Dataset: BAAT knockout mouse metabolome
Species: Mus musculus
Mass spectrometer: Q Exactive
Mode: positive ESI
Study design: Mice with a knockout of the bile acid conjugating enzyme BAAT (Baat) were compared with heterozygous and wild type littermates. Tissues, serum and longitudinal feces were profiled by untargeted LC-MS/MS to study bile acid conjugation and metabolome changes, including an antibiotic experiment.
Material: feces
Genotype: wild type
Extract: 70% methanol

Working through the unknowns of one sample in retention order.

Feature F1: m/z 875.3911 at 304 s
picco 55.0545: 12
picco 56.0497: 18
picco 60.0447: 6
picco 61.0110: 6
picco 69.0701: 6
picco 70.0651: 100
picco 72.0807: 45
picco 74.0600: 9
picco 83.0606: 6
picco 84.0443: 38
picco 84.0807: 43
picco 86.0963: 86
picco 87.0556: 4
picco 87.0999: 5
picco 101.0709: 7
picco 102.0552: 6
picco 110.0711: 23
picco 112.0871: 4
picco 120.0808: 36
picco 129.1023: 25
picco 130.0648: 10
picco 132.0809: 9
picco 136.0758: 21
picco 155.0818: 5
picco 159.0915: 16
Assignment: Fragments with one fitting formula: 159.0915 C10H11N2+, 136.0758 C8H10NO+, 132.0809 C9H10N+, 130.0648 C9H8N+, 129.1023 C6H13N2O+, 120.0808 C8H10N+, 110.0711 C5H8N3+, 102.0552 C4H8NO2+, 101.0709 C4H9N2O+, 86.0963 C5H12N+, 84.0807 C5H10N+, 84.0443 C4H6NO+, 83.0606 C4H7N2+, 74.0600 C3H8NO+, 72.0807 C4H10N+, 70.0651 C4H8N+, 69.0701 C5H9+, 60.0447 C2H6NO+, 56.0497 C3H6N+, 55.0545 C4H7+. Often a marker: 159.0915 (tryptophan immonium), 136.0758 (tyrosine immonium), 120.0808 (phenylalanine immonium); isomers are possible.

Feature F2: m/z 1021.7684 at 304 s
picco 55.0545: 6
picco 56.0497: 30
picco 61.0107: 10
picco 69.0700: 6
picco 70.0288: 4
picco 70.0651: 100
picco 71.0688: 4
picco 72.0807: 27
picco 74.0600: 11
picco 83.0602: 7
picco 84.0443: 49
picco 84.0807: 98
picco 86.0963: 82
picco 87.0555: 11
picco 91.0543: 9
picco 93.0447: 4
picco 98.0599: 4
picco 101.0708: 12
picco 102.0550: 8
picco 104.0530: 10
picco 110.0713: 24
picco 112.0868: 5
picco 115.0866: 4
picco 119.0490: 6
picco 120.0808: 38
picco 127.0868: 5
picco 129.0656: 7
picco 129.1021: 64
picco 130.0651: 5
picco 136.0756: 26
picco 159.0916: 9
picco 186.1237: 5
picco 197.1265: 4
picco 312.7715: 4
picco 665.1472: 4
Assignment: Fragments with one fitting formula: 159.0916 C10H11N2+, 136.0756 C8H10NO+, 130.0651 C9H8N+, 129.1021 C6H13N2O+, 129.0656 C5H9N2O2+, 127.0868 C6H11N2O+, 120.0808 C8H10N+, 110.0713 C5H8N3+, 102.0550 C4H8NO2+, 101.0708 C4H9N2O+, 91.0543 C7H7+, 87.0555 C3H7N2O+, 86.0963 C5H12N+, 84.0807 C5H10N+, 84.0443 C4H6NO+, 83.0602 C4H7N2+, 74.0600 C3H8NO+, 72.0807 C4H10N+, 70.0651 C4H8N+, 69.0700 C5H9+, 56.0497 C3H6N+, 55.0545 C4H7+. Often a marker: 136.0756 (tyrosine immonium), 120.0808 (phenylalanine immonium), 110.0713 (histidine immonium); isomers are possible.

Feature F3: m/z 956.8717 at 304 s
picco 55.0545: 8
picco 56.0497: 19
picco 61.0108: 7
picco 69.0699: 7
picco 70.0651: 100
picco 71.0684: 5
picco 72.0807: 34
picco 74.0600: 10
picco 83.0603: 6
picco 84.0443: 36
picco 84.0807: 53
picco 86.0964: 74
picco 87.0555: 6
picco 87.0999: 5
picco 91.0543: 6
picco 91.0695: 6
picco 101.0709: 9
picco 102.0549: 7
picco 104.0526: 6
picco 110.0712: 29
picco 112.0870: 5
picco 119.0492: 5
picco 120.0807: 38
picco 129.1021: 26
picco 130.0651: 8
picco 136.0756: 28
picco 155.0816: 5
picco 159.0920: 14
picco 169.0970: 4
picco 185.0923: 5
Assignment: Fragments with one fitting formula: 159.0920 C10H11N2+, 136.0756 C8H10NO+, 130.0651 C9H8N+, 129.1021 C6H13N2O+, 120.0807 C8H10N+, 110.0712 C5H8N3+, 102.0549 C4H8NO2+, 101.0709 C4H9N2O+, 91.0543 C7H7+, 87.0555 C3H7N2O+, 86.0964 C5H12N+, 84.0807 C5H10N+, 84.0443 C4H6NO+, 83.0603 C4H7N2+, 74.0600 C3H8NO+, 72.0807 C4H10N+, 70.0651 C4H8N+, 69.0699 C5H9+, 56.0497 C3H6N+, 55.0545 C4H7+. Often a marker: 136.0756 (tyrosine immonium), 120.0807 (phenylalanine immonium), 110.0712 (histidine immonium); isomers are possible.

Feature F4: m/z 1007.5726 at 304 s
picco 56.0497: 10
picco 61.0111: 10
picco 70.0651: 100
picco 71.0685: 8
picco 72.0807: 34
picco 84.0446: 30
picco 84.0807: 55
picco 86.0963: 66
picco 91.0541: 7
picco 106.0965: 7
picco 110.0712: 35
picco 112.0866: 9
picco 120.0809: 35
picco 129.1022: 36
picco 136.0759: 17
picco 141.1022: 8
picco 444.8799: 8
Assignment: Fragments with one fitting formula: 141.1022 C7H13N2O+, 136.0759 C8H10NO+, 129.1022 C6H13N2O+, 120.0809 C8H10N+, 112.0866 C5H10N3+, 110.0712 C5H8N3+, 91.0541 C7H7+, 86.0963 C5H12N+, 84.0807 C5H10N+, 84.0446 C4H6NO+, 72.0807 C4H10N+, 70.0651 C4H8N+, 56.0497 C3H6N+. Often a marker: 136.0759 (tyrosine immonium), 120.0809 (phenylalanine immonium), 110.0712 (histidine immonium); isomers are possible.

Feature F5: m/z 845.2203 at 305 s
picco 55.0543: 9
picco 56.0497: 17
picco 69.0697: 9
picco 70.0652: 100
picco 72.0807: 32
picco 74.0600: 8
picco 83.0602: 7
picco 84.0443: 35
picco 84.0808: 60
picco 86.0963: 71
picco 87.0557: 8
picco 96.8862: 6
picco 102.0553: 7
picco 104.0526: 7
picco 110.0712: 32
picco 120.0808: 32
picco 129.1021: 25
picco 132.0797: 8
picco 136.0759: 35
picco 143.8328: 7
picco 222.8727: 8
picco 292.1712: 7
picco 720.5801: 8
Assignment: Fragments with one fitting formula: 136.0759 C8H10NO+, 129.1021 C6H13N2O+, 120.0808 C8H10N+, 110.0712 C5H8N3+, 102.0553 C4H8NO2+, 87.0557 C3H7N2O+, 86.0963 C5H12N+, 84.0808 C5H10N+, 84.0443 C4H6NO+, 83.0602 C4H7N2+, 74.0600 C3H8NO+, 72.0807 C4H10N+, 70.0652 C4H8N+, 69.0697 C5H9+, 56.0497 C3H6N+, 55.0543 C4H7+. Often a marker: 136.0759 (tyrosine immonium), 120.0808 (phenylalanine immonium), 110.0712 (histidine immonium); isomers are possible.

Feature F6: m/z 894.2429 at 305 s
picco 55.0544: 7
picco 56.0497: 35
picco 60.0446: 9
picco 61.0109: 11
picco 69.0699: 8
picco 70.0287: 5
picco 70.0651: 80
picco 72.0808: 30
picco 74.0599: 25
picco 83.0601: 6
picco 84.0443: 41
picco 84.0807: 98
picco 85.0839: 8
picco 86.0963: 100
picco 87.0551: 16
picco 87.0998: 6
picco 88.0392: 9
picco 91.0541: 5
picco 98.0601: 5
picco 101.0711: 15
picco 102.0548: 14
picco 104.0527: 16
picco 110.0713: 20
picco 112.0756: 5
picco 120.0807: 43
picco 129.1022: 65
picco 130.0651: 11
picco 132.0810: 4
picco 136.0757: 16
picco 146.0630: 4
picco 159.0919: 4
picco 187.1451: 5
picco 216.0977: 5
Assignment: Fragments with one fitting formula: 136.0757 C8H10NO+, 130.0651 C9H8N+, 129.1022 C6H13N2O+, 120.0807 C8H10N+, 110.0713 C5H8N3+, 102.0548 C4H8NO2+, 101.0711 C4H9N2O+, 98.0601 C5H8NO+, 91.0541 C7H7+, 88.0392 C3H6NO2+, 87.0551 C3H7N2O+, 86.0963 C5H12N+, 84.0807 C5H10N+, 84.0443 C4H6NO+, 83.0601 C4H7N2+, 74.0599 C3H8NO+, 72.0808 C4H10N+, 70.0651 C4H8N+, 70.0287 C3H4NO+, 69.0699 C5H9+, 60.0446 C2H6NO+, 56.0497 C3H6N+, 55.0544 C4H7+. Often a marker: 136.0757 (tyrosine immonium), 120.0807 (phenylalanine immonium), 110.0713 (histidine immonium); isomers are possible.

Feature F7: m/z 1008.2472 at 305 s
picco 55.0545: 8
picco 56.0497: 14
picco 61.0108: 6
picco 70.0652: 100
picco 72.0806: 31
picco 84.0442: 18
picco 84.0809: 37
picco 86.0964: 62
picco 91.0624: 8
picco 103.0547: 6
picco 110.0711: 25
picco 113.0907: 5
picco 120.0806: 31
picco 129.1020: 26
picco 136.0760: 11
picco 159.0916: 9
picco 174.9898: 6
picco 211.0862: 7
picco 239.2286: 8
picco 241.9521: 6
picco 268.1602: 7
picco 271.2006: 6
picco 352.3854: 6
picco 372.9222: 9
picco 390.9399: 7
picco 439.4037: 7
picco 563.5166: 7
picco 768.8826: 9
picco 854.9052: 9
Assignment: Fragments with one fitting formula: 159.0916 C10H11N2+, 136.0760 C8H10NO+, 129.1020 C6H13N2O+, 120.0806 C8H10N+, 110.0711 C5H8N3+, 103.0547 C8H7+, 86.0964 C5H12N+, 84.0809 C5H10N+, 84.0442 C4H6NO+, 72.0806 C4H10N+, 70.0652 C4H8N+, 56.0497 C3H6N+, 55.0545 C4H7+. Often a marker: 120.0806 (phenylalanine immonium), 110.0711 (histidine immonium), 86.0964 (leucine or isoleucine immonium); isomers are possible.

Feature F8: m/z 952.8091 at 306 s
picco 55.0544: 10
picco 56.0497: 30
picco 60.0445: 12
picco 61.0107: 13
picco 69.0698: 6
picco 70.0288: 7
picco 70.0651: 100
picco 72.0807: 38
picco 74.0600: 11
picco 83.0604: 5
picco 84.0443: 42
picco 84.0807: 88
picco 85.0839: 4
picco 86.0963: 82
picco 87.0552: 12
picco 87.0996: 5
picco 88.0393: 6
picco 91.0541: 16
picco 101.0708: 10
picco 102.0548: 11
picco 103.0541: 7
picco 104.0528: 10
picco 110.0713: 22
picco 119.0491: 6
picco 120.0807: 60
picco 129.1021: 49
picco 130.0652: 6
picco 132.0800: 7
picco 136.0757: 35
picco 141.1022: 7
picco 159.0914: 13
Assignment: Fragments with one fitting formula: 159.0914 C10H11N2+, 141.1022 C7H13N2O+, 136.0757 C8H10NO+, 132.0800 C9H10N+, 130.0652 C9H8N+, 129.1021 C6H13N2O+, 120.0807 C8H10N+, 110.0713 C5H8N3+, 103.0541 C8H7+, 102.0548 C4H8NO2+, 101.0708 C4H9N2O+, 91.0541 C7H7+, 88.0393 C3H6NO2+, 87.0552 C3H7N2O+, 86.0963 C5H12N+, 84.0807 C5H10N+, 84.0443 C4H6NO+, 83.0604 C4H7N2+, 74.0600 C3H8NO+, 72.0807 C4H10N+, 70.0651 C4H8N+, 70.0288 C3H4NO+, 69.0698 C5H9+, 60.0445 C2H6NO+, 56.0497 C3H6N+, 55.0544 C4H7+. Often a marker: 136.0757 (tyrosine immonium), 120.0807 (phenylalanine immonium), 110.0713 (histidine immonium); isomers are possible.

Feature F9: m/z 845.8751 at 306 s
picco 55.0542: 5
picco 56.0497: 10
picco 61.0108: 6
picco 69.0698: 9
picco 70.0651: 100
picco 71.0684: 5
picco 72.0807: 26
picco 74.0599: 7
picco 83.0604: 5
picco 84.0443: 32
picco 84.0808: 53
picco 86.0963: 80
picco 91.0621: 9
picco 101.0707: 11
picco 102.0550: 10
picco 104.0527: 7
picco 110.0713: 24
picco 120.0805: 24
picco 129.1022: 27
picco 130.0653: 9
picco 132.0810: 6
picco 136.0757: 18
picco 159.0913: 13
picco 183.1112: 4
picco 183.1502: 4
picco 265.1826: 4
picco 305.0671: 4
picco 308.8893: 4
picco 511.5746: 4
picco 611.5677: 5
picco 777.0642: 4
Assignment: Fragments with one fitting formula: 159.0913 C10H11N2+, 136.0757 C8H10NO+, 132.0810 C9H10N+, 130.0653 C9H8N+, 129.1022 C6H13N2O+, 120.0805 C8H10N+, 110.0713 C5H8N3+, 102.0550 C4H8NO2+, 101.0707 C4H9N2O+, 86.0963 C5H12N+, 84.0808 C5H10N+, 84.0443 C4H6NO+, 83.0604 C4H7N2+, 74.0599 C3H8NO+, 72.0807 C4H10N+, 70.0651 C4H8N+, 69.0698 C5H9+, 56.0497 C3H6N+. Often a marker: 136.0757 (tyrosine immonium), 120.0805 (phenylalanine immonium), 110.0713 (histidine immonium); isomers are possible.

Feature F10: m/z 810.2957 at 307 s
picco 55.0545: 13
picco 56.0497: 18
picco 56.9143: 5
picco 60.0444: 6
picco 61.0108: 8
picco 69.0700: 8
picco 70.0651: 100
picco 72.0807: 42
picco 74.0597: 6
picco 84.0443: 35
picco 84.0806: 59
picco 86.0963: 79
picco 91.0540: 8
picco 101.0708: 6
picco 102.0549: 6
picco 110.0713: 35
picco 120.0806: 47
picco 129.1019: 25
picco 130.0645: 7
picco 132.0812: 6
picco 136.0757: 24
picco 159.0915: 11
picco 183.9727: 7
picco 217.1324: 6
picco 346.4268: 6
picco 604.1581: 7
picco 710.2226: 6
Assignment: Fragments with one fitting formula: 159.0915 C10H11N2+, 136.0757 C8H10NO+, 132.0812 C9H10N+, 130.0645 C9H8N+, 129.1019 C6H13N2O+, 120.0806 C8H10N+, 110.0713 C5H8N3+, 102.0549 C4H8NO2+, 101.0708 C4H9N2O+, 91.0540 C7H7+, 86.0963 C5H12N+, 84.0806 C5H10N+, 84.0443 C4H6NO+, 74.0597 C3H8NO+, 72.0807 C4H10N+, 70.0651 C4H8N+, 69.0700 C5H9+, 60.0444 C2H6NO+, 56.0497 C3H6N+, 55.0545 C4H7+. Often a marker: 136.0757 (tyrosine immonium), 120.0806 (phenylalanine immonium), 110.0713 (histidine immonium); isomers are possible.

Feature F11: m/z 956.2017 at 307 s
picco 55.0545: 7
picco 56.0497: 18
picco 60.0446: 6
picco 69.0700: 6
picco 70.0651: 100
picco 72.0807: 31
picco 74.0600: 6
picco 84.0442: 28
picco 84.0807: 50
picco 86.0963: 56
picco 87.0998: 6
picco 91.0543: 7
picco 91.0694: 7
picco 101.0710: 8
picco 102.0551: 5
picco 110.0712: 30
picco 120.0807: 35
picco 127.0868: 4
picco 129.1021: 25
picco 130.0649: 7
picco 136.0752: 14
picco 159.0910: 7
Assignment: Fragments with one fitting formula: 159.0910 C10H11N2+, 130.0649 C9H8N+, 129.1021 C6H13N2O+, 120.0807 C8H10N+, 110.0712 C5H8N3+, 101.0710 C4H9N2O+, 91.0543 C7H7+, 86.0963 C5H12N+, 84.0807 C5H10N+, 84.0442 C4H6NO+, 74.0600 C3H8NO+, 72.0807 C4H10N+, 70.0651 C4H8N+, 69.0700 C5H9+, 60.0446 C2H6NO+, 56.0497 C3H6N+, 55.0545 C4H7+. Often a marker: 120.0807 (phenylalanine immonium), 110.0712 (histidine immonium), 86.0963 (leucine or isoleucine immonium); isomers are possible.

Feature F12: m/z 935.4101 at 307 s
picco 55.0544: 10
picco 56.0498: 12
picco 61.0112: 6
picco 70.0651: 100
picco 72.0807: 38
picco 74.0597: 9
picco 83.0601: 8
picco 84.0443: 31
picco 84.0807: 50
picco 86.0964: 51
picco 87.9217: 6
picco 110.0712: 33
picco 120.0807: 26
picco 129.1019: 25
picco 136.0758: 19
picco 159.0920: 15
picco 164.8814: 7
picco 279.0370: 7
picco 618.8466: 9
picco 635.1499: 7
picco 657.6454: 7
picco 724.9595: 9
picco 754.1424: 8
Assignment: Fragments with one fitting formula: 159.0920 C10H11N2+, 136.0758 C8H10NO+, 129.1019 C6H13N2O+, 120.0807 C8H10N+, 110.0712 C5H8N3+, 86.0964 C5H12N+, 84.0807 C5H10N+, 84.0443 C4H6NO+, 83.0601 C4H7N2+, 74.0597 C3H8NO+, 72.0807 C4H10N+, 70.0651 C4H8N+, 56.0498 C3H6N+, 55.0544 C4H7+. Often a marker: 136.0758 (tyrosine immonium), 120.0807 (phenylalanine immonium), 110.0712 (histidine immonium); isomers are possible.

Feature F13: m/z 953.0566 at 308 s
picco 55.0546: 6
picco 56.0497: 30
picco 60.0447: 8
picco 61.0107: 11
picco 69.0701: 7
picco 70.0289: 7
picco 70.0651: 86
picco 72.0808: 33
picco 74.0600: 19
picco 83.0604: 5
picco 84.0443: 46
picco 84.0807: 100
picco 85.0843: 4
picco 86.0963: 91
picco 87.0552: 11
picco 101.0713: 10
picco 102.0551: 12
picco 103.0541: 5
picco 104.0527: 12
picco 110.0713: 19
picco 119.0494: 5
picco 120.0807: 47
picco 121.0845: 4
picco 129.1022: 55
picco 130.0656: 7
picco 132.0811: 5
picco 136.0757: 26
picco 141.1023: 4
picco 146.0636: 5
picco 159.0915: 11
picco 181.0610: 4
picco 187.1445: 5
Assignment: Fragments with one fitting formula: 159.0915 C10H11N2+, 136.0757 C8H10NO+, 132.0811 C9H10N+, 130.0656 C9H8N+, 129.1022 C6H13N2O+, 120.0807 C8H10N+, 110.0713 C5H8N3+, 102.0551 C4H8NO2+, 101.0713 C4H9N2O+, 87.0552 C3H7N2O+, 86.0963 C5H12N+, 84.0807 C5H10N+, 84.0443 C4H6NO+, 74.0600 C3H8NO+, 72.0808 C4H10N+, 70.0651 C4H8N+, 70.0289 C3H4NO+, 69.0701 C5H9+, 60.0447 C2H6NO+, 56.0497 C3H6N+, 55.0546 C4H7+. Often a marker: 136.0757 (tyrosine immonium), 120.0807 (phenylalanine immonium), 110.0713 (histidine immonium); isomers are possible.

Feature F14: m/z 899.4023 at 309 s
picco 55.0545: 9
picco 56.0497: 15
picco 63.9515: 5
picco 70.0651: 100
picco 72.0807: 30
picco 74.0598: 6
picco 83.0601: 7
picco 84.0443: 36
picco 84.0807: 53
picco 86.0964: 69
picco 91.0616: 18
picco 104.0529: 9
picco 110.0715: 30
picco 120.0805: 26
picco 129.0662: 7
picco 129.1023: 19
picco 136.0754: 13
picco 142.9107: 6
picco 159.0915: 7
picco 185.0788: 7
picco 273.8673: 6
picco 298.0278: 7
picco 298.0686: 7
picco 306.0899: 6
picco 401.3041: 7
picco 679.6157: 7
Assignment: Fragments with one fitting formula: 159.0915 C10H11N2+, 136.0754 C8H10NO+, 129.1023 C6H13N2O+, 129.0662 C5H9N2O2+, 120.0805 C8H10N+, 86.0964 C5H12N+, 84.0807 C5H10N+, 84.0443 C4H6NO+, 83.0601 C4H7N2+, 74.0598 C3H8NO+, 72.0807 C4H10N+, 70.0651 C4H8N+, 56.0497 C3H6N+, 55.0545 C4H7+. Often a marker: 120.0805 (phenylalanine immonium), 86.0964 (leucine or isoleucine immonium), 84.0807 (lysine or pipecolate immonium); isomers are possible.

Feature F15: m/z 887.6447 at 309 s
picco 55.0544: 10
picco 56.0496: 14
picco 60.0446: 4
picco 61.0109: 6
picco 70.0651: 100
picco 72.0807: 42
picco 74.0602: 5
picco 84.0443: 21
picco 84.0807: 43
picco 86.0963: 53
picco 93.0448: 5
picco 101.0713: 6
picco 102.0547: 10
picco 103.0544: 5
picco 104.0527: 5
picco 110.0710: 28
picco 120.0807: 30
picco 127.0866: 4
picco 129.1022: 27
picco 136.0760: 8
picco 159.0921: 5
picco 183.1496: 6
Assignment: Fragments with one fitting formula: 136.0760 C8H10NO+, 129.1022 C6H13N2O+, 120.0807 C8H10N+, 110.0710 C5H8N3+, 102.0547 C4H8NO2+, 101.0713 C4H9N2O+, 86.0963 C5H12N+, 84.0807 C5H10N+, 84.0443 C4H6NO+, 72.0807 C4H10N+, 70.0651 C4H8N+, 56.0496 C3H6N+, 55.0544 C4H7+. Often a marker: 120.0807 (phenylalanine immonium), 110.0710 (histidine immonium), 86.0963 (leucine or isoleucine immonium); isomers are possible.

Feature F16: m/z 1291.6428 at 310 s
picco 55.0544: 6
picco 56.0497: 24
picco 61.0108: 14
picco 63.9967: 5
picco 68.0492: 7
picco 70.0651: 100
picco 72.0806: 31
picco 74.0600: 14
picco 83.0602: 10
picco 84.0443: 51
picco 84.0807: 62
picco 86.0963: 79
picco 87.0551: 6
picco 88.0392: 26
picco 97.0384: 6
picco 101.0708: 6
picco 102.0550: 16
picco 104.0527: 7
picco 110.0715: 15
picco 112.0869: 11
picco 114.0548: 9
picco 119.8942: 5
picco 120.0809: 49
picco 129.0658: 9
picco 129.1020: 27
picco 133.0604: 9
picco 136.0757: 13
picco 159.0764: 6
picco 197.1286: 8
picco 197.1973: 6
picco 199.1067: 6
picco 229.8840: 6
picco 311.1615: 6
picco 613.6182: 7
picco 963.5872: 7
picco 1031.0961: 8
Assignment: Fragments with one fitting formula: 159.0764 C6H11N2O3+, 136.0757 C8H10NO+, 129.1020 C6H13N2O+, 129.0658 C5H9N2O2+, 120.0809 C8H10N+, 114.0548 C5H8NO2+, 112.0869 C5H10N3+, 102.0550 C4H8NO2+, 101.0708 C4H9N2O+, 88.0392 C3H6NO2+, 87.0551 C3H7N2O+, 86.0963 C5H12N+, 84.0807 C5H10N+, 84.0443 C4H6NO+, 83.0602 C4H7N2+, 74.0600 C3H8NO+, 72.0806 C4H10N+, 70.0651 C4H8N+, 68.0492 C4H6N+, 56.0497 C3H6N+, 55.0544 C4H7+. Often a marker: 120.0809 (phenylalanine immonium), 86.0963 (leucine or isoleucine immonium), 84.0807 (lysine or pipecolate immonium); isomers are possible.
